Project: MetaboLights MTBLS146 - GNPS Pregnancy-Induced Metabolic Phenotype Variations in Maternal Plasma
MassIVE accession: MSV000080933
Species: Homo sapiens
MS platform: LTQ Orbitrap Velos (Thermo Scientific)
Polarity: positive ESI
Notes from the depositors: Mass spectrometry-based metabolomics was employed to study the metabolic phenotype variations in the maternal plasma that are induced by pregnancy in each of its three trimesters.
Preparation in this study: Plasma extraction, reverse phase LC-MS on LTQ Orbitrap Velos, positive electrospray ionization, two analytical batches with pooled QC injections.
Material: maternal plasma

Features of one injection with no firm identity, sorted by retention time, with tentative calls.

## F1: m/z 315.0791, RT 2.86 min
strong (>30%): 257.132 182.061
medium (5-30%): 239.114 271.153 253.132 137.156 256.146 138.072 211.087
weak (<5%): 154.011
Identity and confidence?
Ion formula probably C10H16N2NaO8+. This scan alone may not settle the call. Much of the strong signal is not assigned to this ion.

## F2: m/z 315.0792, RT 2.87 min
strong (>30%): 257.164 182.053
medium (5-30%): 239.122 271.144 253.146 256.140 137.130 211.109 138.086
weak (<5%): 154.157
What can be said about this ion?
Ion formula probably C10H16N2NaO8+. This scan alone may not settle the call. Much of the strong signal is not assigned to this ion.

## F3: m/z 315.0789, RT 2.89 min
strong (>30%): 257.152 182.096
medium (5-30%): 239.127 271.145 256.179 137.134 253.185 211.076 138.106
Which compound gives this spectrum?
Ion formula probably C10H16N2NaO8+. This scan alone may not settle the call. Much of the strong signal is not assigned to this ion.

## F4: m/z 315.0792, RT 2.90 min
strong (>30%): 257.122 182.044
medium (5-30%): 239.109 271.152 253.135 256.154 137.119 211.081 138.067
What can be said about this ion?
Ion formula probably C10H16N2NaO8+. Much of the strong signal is not assigned to this ion.

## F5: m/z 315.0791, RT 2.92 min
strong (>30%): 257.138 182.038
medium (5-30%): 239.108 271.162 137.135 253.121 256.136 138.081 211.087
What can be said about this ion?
Ion formula probably C10H16N2NaO8+. This scan alone may not settle the call. Much of the strong signal is not assigned to this ion.

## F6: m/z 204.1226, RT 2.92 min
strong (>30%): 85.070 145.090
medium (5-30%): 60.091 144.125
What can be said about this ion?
Ion formula probably C9H18NO4+. This scan alone may not settle the call. Much of the strong signal is not assigned to this ion.

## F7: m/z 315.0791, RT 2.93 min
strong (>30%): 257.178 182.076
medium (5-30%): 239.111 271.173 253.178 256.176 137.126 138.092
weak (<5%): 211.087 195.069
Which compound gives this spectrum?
Ion formula probably C10H16N2NaO8+. This scan alone may not settle the call. Much of the strong signal is not assigned to this ion.

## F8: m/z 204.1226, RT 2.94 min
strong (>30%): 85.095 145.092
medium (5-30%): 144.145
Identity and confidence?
Ion formula probably C9H18NO4+. This scan alone may not settle the call. Much of the strong signal is not assigned to this ion.
